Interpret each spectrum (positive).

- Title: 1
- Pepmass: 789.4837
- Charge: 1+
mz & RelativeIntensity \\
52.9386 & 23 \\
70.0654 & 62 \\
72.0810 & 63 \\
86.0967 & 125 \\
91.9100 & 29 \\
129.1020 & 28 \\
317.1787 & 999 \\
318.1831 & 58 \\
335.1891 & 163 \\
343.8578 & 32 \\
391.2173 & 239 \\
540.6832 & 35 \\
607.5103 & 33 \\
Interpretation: Low-mass fragments fit 86.0967 C5H12N+, 72.0810 C4H10N+, 70.0654 C4H8N+. RT 409 s.

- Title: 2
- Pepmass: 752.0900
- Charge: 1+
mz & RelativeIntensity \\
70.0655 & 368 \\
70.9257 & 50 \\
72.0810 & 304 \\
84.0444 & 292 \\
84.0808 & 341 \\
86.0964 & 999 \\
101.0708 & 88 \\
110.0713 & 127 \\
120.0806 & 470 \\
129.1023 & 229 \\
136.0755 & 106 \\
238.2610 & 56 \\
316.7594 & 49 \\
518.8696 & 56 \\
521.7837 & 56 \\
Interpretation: Low-mass fragments fit 136.0755 C8H10NO+, 120.0806 C8H10N+, 110.0713 C5H8N3+, 101.0708 C4H9N2O+, 86.0964 C5H12N+, 84.0808 C5H10N+, 84.0444 C4H6NO+, 72.0810 C4H10N+, 70.0655 C4H8N+. Possible markers: 120.0806 (phenylalanine immonium), 86.0964 (leucine or isoleucine immonium), 84.0808 (lysine or pipecolate immonium). RT 342 s.

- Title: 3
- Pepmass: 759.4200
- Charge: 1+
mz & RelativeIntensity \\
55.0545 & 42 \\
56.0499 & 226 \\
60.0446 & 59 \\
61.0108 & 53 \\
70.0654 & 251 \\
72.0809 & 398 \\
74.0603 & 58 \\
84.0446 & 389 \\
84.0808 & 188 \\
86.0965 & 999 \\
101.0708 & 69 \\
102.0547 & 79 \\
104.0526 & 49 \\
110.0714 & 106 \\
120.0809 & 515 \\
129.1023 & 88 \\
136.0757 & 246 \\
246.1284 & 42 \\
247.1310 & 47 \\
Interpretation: Low-mass fragments fit 136.0757 C8H10NO+, 120.0809 C8H10N+, 110.0714 C5H8N3+, 102.0547 C4H8NO2+, 101.0708 C4H9N2O+, 86.0965 C5H12N+, 84.0808 C5H10N+, 84.0446 C4H6NO+, 74.0603 C3H8NO+, 72.0809 C4H10N+, 70.0654 C4H8N+, 60.0446 C2H6NO+, 56.0499 C3H6N+. Possible markers: 136.0757 (tyrosine immonium), 120.0809 (phenylalanine immonium), 86.0965 (leucine or isoleucine immonium). RT 364 s.

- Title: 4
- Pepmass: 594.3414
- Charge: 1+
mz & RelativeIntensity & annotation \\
60.0448 & 12 & C2H6NO+ \\
67.0546 & 10 & C5H7+ \\
70.0654 & 66 & C4H8N+ \\
72.0810 & 44 & C4H10N+ \\
84.0447 & 15 & C4H6NO+ \\
86.0965 & 127 & C5H12N+ \\
110.0715 & 21 &  \\
120.0812 & 20 & C8H10N+ \\
129.1024 & 24 &  \\
203.0442 & 12 &  \\
204.0630 & 185 & C9H11NNaO3+ \\
301.1067 & 15 & C17H17O5+ \\
338.7932 & 14 &  \\
344.1740 & 28 & C22H25NaO2+• \\
360.7183 & 14 &  \\
413.2659 & 245 & C24H38NaO4+ loss of C9H11NO3 \\
414.2717 & 15 &  \\
431.2785 & 22 &  \\
576.3304 & 60 & C33H47NNaO6+ loss of H2O \\
585.7541 & 13 &  \\
594.3415 & 999 & C33H49NNaO7+ precursor \\
Interpretation: [M+Na]+ of C33H49NO7; probably Tyr-CA, CC(CCC(=O)NC(Cc1ccc(O)cc1)C(=O)O)C1CCC2C3C(O)CC4CC(O)CCC4(C)C3CC(O)C12C or a near isomer. This scan alone may not settle the call. RT 280 s.
Candidates for C33H49NO7 [M+Na]+, with the chance of each: Tyr-CA, CC(CCC(=O)NC(Cc1ccc(O)cc1)C(=O)O)C1CCC2C3C(O)CC4CC(O)CCC4(C)C3CC(O)C12C 21%; CC(CCC(=O)NC(Cc1ccc(O)cc1)C(=O)O)C1C(O)CC2C3C(O)CC4CC(O)CCC4(C)C3CCC21C (in silico) 4%; something else 75%

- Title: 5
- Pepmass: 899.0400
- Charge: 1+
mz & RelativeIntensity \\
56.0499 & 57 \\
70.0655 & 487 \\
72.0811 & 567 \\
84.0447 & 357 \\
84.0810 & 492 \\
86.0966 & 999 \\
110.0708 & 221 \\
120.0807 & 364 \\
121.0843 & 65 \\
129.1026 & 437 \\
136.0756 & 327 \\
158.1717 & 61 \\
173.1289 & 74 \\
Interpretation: Low-mass fragments fit 136.0756 C8H10NO+, 120.0807 C8H10N+, 110.0708 C5H8N3+, 86.0966 C5H12N+, 84.0810 C5H10N+, 84.0447 C4H6NO+, 72.0811 C4H10N+, 70.0655 C4H8N+, 56.0499 C3H6N+. Possible markers: 136.0756 (tyrosine immonium), 120.0807 (phenylalanine immonium), 110.0708 (histidine immonium). RT 336 s.

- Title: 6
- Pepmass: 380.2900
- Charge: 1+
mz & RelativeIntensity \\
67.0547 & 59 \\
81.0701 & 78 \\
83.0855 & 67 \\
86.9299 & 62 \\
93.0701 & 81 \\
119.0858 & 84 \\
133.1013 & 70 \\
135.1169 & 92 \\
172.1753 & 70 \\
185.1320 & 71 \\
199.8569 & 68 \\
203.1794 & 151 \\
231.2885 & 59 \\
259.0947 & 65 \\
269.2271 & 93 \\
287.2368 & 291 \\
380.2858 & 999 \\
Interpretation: Low-mass fragments fit 135.1169 C10H15+, 133.1013 C10H13+, 119.0858 C9H11+, 93.0701 C7H9+, 83.0855 C6H11+, 81.0701 C6H9+, 67.0547 C5H7+. RT 459 s.

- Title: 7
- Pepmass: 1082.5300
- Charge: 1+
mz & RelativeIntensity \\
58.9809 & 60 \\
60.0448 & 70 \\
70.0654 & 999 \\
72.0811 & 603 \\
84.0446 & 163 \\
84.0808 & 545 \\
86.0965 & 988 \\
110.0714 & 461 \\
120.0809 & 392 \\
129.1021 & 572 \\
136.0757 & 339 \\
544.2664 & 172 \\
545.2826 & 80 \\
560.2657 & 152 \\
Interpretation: Low-mass fragments fit 136.0757 C8H10NO+, 120.0809 C8H10N+, 110.0714 C5H8N3+, 86.0965 C5H12N+, 84.0808 C5H10N+, 84.0446 C4H6NO+, 72.0811 C4H10N+, 70.0654 C4H8N+, 60.0448 C2H6NO+. Possible markers: 136.0757 (tyrosine immonium), 120.0809 (phenylalanine immonium), 110.0714 (histidine immonium). RT 282 s.

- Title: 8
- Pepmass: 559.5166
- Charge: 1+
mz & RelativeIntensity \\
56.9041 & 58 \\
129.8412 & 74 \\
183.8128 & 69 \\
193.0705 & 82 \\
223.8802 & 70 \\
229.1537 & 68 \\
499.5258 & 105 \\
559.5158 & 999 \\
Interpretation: Likely inorganic or metal-containing ion. RT 527 s.

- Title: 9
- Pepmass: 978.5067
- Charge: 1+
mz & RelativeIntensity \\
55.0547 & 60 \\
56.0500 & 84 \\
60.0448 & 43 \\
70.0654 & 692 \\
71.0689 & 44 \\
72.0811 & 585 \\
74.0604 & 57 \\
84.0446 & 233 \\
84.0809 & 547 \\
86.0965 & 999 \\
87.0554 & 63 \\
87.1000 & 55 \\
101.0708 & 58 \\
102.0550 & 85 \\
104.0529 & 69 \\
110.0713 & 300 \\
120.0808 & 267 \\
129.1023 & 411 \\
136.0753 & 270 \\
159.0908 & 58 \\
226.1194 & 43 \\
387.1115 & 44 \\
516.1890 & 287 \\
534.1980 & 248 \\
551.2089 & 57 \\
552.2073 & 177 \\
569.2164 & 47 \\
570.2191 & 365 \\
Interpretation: Low-mass fragments fit 120.0808 C8H10N+, 110.0713 C5H8N3+, 102.0550 C4H8NO2+, 101.0708 C4H9N2O+, 87.0554 C3H7N2O+, 86.0965 C5H12N+, 84.0809 C5H10N+, 84.0446 C4H6NO+, 74.0604 C3H8NO+, 72.0811 C4H10N+, 70.0654 C4H8N+, 56.0500 C3H6N+, 55.0547 C4H7+. Possible markers: 120.0808 (phenylalanine immonium), 110.0713 (histidine immonium), 86.0965 (leucine or isoleucine immonium). RT 277 s.

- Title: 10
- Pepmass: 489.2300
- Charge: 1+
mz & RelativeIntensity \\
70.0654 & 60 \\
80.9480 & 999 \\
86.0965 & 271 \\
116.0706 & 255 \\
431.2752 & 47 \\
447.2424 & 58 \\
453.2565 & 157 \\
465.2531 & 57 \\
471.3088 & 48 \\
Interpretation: Low-mass fragments fit 116.0706 C5H10NO2+, 86.0965 C5H12N+, 70.0654 C4H8N+. Possible markers: 86.0965 (leucine or isoleucine immonium). RT 307 s.

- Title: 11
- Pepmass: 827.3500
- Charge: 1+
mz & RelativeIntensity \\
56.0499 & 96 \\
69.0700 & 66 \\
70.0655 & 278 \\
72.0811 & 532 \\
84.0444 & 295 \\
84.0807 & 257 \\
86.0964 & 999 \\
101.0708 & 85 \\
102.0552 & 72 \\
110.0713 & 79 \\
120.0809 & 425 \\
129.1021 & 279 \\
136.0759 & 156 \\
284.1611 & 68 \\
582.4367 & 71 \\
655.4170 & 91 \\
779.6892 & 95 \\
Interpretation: Low-mass fragments fit 136.0759 C8H10NO+, 120.0809 C8H10N+, 110.0713 C5H8N3+, 102.0552 C4H8NO2+, 101.0708 C4H9N2O+, 86.0964 C5H12N+, 84.0807 C5H10N+, 84.0444 C4H6NO+, 72.0811 C4H10N+, 70.0655 C4H8N+, 69.0700 C5H9+, 56.0499 C3H6N+. Possible markers: 136.0759 (tyrosine immonium), 120.0809 (phenylalanine immonium), 86.0964 (leucine or isoleucine immonium). RT 373 s.

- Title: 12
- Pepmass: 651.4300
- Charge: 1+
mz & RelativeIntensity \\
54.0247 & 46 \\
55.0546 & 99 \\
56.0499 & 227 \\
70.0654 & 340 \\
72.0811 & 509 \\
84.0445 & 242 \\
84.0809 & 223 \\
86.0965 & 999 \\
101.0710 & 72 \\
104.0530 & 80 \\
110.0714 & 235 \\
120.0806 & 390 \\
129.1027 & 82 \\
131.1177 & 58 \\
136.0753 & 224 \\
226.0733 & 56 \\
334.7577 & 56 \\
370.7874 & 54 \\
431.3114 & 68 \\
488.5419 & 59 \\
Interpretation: Low-mass fragments fit 120.0806 C8H10N+, 110.0714 C5H8N3+, 101.0710 C4H9N2O+, 86.0965 C5H12N+, 84.0809 C5H10N+, 84.0445 C4H6NO+, 72.0811 C4H10N+, 70.0654 C4H8N+, 56.0499 C3H6N+, 55.0546 C4H7+. Possible markers: 120.0806 (phenylalanine immonium), 110.0714 (histidine immonium), 86.0965 (leucine or isoleucine immonium). RT 360 s.

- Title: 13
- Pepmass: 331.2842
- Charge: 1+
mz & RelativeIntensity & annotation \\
57.0704 & 893 & C4H9+ \\
71.0856 & 996 & C5H11+ \\
82.8715 & 597 &  \\
95.0855 & 999 & C7H11+ \\
124.9415 & 554 &  \\
138.1234 & 538 &  \\
291.7384 & 650 &  \\
313.2736 & 869 & C19H37O3+ loss of H2O \\
Interpretation: Likely the lipid MG 16:0 (C19H38O4, [M+H]+). RT 452 s.

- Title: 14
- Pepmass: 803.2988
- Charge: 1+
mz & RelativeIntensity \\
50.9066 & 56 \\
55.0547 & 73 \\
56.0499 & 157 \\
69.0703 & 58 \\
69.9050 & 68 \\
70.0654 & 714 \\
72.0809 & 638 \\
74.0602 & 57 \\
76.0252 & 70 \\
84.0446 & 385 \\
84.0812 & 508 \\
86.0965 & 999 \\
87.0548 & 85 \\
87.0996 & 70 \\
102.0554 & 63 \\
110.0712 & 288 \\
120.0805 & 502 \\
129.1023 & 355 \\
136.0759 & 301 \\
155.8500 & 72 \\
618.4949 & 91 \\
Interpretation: Low-mass fragments fit 136.0759 C8H10NO+, 120.0805 C8H10N+, 110.0712 C5H8N3+, 102.0554 C4H8NO2+, 87.0548 C3H7N2O+, 86.0965 C5H12N+, 84.0812 C5H10N+, 84.0446 C4H6NO+, 74.0602 C3H8NO+, 72.0809 C4H10N+, 70.0654 C4H8N+, 69.0703 C5H9+, 56.0499 C3H6N+, 55.0547 C4H7+. Possible markers: 136.0759 (tyrosine immonium), 120.0805 (phenylalanine immonium), 110.0712 (histidine immonium). RT 326 s.

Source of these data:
Sample origin: Mus musculus
Acquired on: Q Exactive
Preparation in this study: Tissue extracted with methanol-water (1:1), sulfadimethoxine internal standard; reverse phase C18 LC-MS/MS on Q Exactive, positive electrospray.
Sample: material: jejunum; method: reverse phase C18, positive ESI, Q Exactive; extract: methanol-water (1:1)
Study: ABX 3D Mouse Plates 1-16
Repository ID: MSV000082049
